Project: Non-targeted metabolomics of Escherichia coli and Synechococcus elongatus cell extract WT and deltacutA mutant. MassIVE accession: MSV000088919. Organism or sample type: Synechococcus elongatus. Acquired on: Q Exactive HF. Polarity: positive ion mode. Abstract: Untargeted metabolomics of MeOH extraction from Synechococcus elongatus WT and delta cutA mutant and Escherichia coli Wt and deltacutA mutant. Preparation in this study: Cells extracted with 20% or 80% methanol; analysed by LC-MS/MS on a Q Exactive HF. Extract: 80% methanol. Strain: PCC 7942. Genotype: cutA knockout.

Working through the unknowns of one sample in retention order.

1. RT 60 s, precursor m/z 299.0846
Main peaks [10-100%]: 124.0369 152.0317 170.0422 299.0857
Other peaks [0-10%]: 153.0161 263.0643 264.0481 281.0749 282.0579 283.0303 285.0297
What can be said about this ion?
[M+Na]+ of C10H16N2O7; best candidate, uncertain: .gamma.-Glutamyl-L-glutamic Acid, NC(CCC(=O)NC(CCC(=O)O)C(=O)O)C(=O)O. Class: Carboxylic acids and derivatives.
Structure candidates for C10H16N2O7 [M+Na]+, most likely first: .gamma.-Glutamyl-L-glutamic Acid, NC(CCC(=O)NC(CCC(=O)O)C(=O)O)C(=O)O (0.68); Glu-glu, NC(CCC(=O)O)C(=O)NC(CCC(=O)O)C(=O)O (0.23); something else (0.09)
Peak formulas, by exact mass: 124.0369 C4H7NNaO2+ (C6H9NO5 lost); 152.0317 C5H7NNaO3+ (C5H9NO4 lost); 170.0422 C5H9NNaO4+ (C5H7NO3 lost); 281.0749 C10H14N2NaO6+ (H2O lost); 299.0857 C10H16N2NaO7+ (precursor)

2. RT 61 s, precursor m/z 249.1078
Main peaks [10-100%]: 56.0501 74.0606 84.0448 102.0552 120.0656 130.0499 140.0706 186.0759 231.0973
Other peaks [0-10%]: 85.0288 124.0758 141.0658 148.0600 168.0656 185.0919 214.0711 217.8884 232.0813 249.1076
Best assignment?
Likely gamma-glutamylthreonine, CC(O)C(NC(=O)CCC(N)C(=O)O)C(=O)O (C9H16N2O6, [M+H]+). Class: Carboxylic acids and derivatives.
Structure candidates for C9H16N2O6 [M+H]+, most likely first: gamma-glutamylthreonine, CC(O)C(NC(=O)CCC(N)C(=O)O)C(=O)O (0.77); something else (0.23)
Peak formulas, by exact mass: 56.0501 C3H6N+ (C6H11NO6 lost); 74.0606 C3H8NO+ (C6H9NO5 lost); 84.0448 C4H6NO+ (C5H11NO5 lost); 102.0552 C4H8NO2+ from *CCC(N)C(=O)O; 120.0656 C4H10NO3+ from *NC(C(=O)O)C(C)O; 130.0499 C5H8NO3+ from *C(=O)CCC(N)C(=O)O; 140.0706 C7H10NO2+ (C2H7NO4 lost); 185.0919 C8H13N2O3+ (CH2O2 + H2O lost); 186.0759 C8H12NO4+ (CH5NO2 lost); 231.0973 C9H15N2O5+ (H2O lost); 232.0813 C9H14NO6+ (NH3 lost); 249.1076 C9H17N2O6+ (precursor)

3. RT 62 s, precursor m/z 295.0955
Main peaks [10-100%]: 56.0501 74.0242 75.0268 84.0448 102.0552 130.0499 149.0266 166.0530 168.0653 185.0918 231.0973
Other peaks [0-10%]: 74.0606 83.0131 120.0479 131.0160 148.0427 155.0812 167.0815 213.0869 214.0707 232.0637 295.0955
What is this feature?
[M+H]+ of C10H18N2O6S; best candidate, uncertain: gamma-Glutamyl-methionine sulfoxide, C[S+]([O-])CCC(NC(=O)CCC(N)C(=O)O)C(=O)O. Class: Carboxylic acids and derivatives.
Structure candidates for C10H18N2O6S [M+H]+, most likely first: gamma-Glutamyl-methionine sulfoxide, C[S+]([O-])CCC(NC(=O)CCC(N)C(=O)O)C(=O)O (0.55); C[S+]([O-])CCC(NC(=O)C(N)CCC(=O)O)C(=O)O (0.04); something else (0.41)
Peak formulas, by exact mass: 56.0501 C3H6N+; 74.0242 C2H4NO2+; 84.0448 C4H6NO+; 102.0552 C4H8NO2+ (C6H11NO4S lost); 130.0499 C5H8NO3+ (C5H11NO3S lost); 131.0160 C5H7O2S+ (C5H12N2O4 lost); 149.0266 C5H9O3S+ (C5H10N2O3 lost); 166.0530 C5H12NO3S+ (C5H7NO3 lost); 168.0653 C8H10NO3+ (C2H9NO3S lost); 185.0918 C8H13N2O3+ (C2H6O3S lost); 213.0869 C9H13N2O4+ (CH6O2S lost); 214.0707 C9H12NO5+ (CH7NOS lost); 231.0973 C9H15N2O5+ (CH4OS lost); 232.0637 C9H14NO4S+ (CH5NO2 lost); 295.0955 C10H19N2O6S+ (precursor)

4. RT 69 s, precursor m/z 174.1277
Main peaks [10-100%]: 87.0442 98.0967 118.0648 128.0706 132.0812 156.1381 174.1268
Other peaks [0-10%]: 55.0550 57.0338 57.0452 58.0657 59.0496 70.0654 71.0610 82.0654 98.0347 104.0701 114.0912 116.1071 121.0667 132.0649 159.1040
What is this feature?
Tentative composition C12H16N+.

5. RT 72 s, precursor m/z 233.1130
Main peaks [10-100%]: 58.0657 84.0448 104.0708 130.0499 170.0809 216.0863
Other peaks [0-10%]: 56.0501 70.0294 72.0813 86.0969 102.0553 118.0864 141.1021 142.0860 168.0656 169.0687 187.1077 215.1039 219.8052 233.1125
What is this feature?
Likely gamma-Glutamyl-2-aminobutyric acid, CCC(NC(=O)CCC(N)C(=O)O)C(=O)O (C9H16N2O5, [M+H]+). Class: Carboxylic acids and derivatives.
Structure candidates for C9H16N2O5 [M+H]+, most likely first: gamma-Glutamyl-2-aminobutyric acid, CCC(NC(=O)CCC(N)C(=O)O)C(=O)O (0.83); something else (0.17)
Peak formulas, by exact mass: 58.0657 C3H8N+ (C6H9NO5 lost); 72.0813 C4H10N+ (C5H7NO5 lost); 84.0448 C4H6NO+ (C5H11NO4 lost); 86.0969 C5H12N+ (C4H5NO5 lost); 104.0708 C4H10NO2+ (C5H7NO3 lost); 130.0499 C5H8NO3+ (C4H9NO2 lost); 142.0860 C7H12NO2+ (C2H5NO3 lost); 170.0809 C8H12NO3+ (CH5NO2 lost); 216.0863 C9H14NO5+ (NH3 lost); 233.1125 C9H17N2O5+ (precursor)

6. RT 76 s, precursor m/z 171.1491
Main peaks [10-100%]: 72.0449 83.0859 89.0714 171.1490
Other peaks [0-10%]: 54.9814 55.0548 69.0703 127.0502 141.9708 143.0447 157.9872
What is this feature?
C9H19N2O+; most likely C9H18N2O as [M+H]+. No structure assigned.
Structure candidates for C9H18N2O [M+H]+, most likely first: 3-Cyclohexyl-1,1-dimethylurea, CN(C)C(=O)NC1CCCCC1 (0.28); something else (0.72)
Peak formulas, by exact mass: 55.0548 C4H7+ (C5H12N2O lost); 72.0449 C3H6NO+ (C6H13N lost); 83.0859 C6H11+ (C3H8N2O lost); 89.0714 C3H9N2O+ (C6H10 lost); 171.1490 C9H19N2O+ (precursor)

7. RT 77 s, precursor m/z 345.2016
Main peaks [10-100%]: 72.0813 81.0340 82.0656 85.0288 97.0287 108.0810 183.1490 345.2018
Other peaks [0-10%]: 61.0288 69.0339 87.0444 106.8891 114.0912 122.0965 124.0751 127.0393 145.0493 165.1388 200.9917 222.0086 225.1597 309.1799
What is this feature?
C16H29N2O6+; most likely C16H28N2O6 as [M+H]+. No structure assigned.
Peak formulas, by exact mass: 61.0288 C2H5O2+; 69.0339 C4H5O+; 72.0813 C4H10N+; 81.0340 C5H5O+; 82.0656 C5H8N+; 85.0288 C4H5O2+; 97.0287 C5H5O2+; 108.0810 C7H10N+; 122.0965 C8H12N+; 127.0393 C6H7O3+; 145.0493 C6H9O4+; 165.1388 C10H17N2+ (C6H12O6 lost); 183.1490 C10H19N2O+ (C6H10O5 lost); 225.1597 C12H21N2O2+ (C4H8O4 lost); 345.2018 C16H29N2O6+ (precursor)

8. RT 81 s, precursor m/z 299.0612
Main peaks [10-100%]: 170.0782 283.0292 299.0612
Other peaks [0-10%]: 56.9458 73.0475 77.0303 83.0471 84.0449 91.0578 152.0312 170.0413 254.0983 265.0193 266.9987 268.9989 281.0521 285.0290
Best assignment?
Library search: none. Formula: undetermined. Neutral losses: H2O to 281.0521. Fragments with one fitting formula: 84.0449 C4H6NO+.
